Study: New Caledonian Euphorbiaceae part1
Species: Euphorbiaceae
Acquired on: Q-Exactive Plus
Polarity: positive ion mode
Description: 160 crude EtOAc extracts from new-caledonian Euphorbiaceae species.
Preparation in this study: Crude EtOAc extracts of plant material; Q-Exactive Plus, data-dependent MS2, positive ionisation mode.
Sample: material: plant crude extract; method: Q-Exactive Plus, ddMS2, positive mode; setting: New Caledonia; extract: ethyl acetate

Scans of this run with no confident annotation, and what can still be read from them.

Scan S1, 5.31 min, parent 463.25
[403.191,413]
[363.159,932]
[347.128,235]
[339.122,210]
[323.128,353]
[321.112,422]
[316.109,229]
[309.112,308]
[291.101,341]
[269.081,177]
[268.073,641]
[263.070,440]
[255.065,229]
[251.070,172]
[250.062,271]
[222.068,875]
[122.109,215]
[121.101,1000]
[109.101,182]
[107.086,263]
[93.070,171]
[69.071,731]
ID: Small ions: 109.101 C8H13+, 107.086 C8H11+, 93.070 C7H9+, 69.071 C5H9+.

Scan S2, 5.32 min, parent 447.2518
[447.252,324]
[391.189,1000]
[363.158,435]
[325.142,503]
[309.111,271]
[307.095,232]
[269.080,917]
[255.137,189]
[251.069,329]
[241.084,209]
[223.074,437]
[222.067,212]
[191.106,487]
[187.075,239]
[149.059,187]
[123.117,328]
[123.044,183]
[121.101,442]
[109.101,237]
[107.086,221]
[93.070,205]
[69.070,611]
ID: Small ions: 123.117 C9H15+, 123.044 C7H7O2+, 109.101 C8H13+, 107.086 C8H11+, 93.070 C7H9+, 69.070 C5H9+.

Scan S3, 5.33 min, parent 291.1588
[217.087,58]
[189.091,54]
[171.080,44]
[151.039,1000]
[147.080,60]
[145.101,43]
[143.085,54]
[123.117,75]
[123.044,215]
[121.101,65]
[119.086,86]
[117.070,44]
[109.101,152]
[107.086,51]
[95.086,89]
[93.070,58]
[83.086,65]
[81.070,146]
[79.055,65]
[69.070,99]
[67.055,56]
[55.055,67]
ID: Small ions: 147.080 C10H11O+, 123.117 C9H15+, 123.044 C7H7O2+, 119.086 C9H11+, 109.101 C8H13+, 107.086 C8H11+, 95.086 C7H11+, 93.070 C7H9+, 83.086 C6H11+, 81.070 C6H9+, 79.055 C6H7+, 69.070 C5H9+, 67.055 C5H7+.

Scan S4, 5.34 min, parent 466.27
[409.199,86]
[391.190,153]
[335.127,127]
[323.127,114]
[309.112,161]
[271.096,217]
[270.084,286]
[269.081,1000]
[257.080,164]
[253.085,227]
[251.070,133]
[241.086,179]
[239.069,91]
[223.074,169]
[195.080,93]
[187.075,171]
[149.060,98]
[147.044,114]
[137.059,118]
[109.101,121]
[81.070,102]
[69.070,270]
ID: Small ions: 109.101 C8H13+, 81.070 C6H9+, 69.070 C5H9+.

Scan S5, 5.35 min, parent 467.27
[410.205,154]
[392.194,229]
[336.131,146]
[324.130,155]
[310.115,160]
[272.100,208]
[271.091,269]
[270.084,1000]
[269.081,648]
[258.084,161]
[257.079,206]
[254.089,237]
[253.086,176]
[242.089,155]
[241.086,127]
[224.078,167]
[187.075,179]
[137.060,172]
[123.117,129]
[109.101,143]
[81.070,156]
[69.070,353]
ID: Ion formula probably C29H37O5+. What was isolated is the M+2 isotope of that ion.

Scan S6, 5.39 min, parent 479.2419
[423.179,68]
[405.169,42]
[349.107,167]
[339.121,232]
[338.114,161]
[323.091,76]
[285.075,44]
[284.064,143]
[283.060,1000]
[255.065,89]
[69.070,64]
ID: Small ions: 69.070 C5H9+.

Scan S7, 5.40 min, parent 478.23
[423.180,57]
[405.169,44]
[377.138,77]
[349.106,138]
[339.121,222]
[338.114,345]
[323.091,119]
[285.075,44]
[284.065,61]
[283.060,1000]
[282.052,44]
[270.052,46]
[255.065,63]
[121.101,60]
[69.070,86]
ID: Small ions: 69.070 C5H9+.

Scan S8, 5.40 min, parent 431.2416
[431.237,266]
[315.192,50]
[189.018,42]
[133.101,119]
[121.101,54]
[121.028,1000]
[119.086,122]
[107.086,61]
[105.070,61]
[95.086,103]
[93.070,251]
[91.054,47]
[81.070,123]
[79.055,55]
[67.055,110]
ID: Small ions: 133.101 C10H13+, 119.086 C9H11+, 107.086 C8H11+, 105.070 C8H9+, 95.086 C7H11+, 93.070 C7H9+, 81.070 C6H9+, 79.055 C6H7+, 67.055 C5H7+.

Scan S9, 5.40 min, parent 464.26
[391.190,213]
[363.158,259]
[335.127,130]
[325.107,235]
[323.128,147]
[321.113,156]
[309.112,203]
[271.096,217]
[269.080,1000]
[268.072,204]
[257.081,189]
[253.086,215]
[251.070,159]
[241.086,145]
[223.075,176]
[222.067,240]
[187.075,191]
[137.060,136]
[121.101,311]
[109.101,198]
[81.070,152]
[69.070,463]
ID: Small ions: 109.101 C8H13+, 81.070 C6H9+, 69.070 C5H9+.

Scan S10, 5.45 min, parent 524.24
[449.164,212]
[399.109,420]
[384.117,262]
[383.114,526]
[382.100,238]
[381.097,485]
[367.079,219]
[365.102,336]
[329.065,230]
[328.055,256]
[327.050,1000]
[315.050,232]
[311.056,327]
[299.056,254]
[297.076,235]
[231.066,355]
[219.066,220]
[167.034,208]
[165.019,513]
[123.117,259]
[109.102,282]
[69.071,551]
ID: Small ions: 123.117 C9H15+, 109.102 C8H13+.

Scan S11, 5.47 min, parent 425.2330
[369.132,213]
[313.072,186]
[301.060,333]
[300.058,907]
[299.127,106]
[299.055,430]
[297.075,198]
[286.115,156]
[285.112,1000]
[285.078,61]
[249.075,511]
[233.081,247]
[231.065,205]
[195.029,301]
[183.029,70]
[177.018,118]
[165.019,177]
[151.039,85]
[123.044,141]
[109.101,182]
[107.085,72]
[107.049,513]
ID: Small ions: 123.044 C7H7O2+, 109.101 C8H13+, 107.085 C8H11+, 107.049 C7H7O+.

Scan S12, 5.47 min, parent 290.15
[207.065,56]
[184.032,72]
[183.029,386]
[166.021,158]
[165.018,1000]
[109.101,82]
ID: Small ions: 109.101 C8H13+.

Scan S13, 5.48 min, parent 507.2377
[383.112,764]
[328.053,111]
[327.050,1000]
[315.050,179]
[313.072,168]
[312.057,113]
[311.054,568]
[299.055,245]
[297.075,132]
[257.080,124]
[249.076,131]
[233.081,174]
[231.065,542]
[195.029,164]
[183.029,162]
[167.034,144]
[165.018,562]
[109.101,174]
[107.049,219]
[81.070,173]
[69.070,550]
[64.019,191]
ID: Small ions: 109.101 C8H13+, 107.049 C7H7O+, 81.070 C6H9+, 69.070 C5H9+.

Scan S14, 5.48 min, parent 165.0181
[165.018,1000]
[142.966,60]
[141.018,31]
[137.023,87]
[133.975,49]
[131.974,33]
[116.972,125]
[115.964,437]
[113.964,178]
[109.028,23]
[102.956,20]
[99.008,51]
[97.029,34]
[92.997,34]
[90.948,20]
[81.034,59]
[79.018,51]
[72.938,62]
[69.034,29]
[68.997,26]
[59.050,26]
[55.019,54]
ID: Small ions: 137.023 C7H5O3+, 109.028 C6H5O2+, 99.008 C4H3O3+, 81.034 C5H5O+, 79.018 C5H3O+, 69.034 C4H5O+.

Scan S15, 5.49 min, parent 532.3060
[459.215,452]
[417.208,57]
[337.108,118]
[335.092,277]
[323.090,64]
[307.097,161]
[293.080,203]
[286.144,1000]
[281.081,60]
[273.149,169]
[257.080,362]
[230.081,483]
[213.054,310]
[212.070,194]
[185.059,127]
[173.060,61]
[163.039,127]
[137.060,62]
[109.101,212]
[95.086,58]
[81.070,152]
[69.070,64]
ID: Small ions: 137.060 C8H9O2+, 109.101 C8H13+, 95.086 C7H11+, 81.070 C6H9+, 69.070 C5H9+.
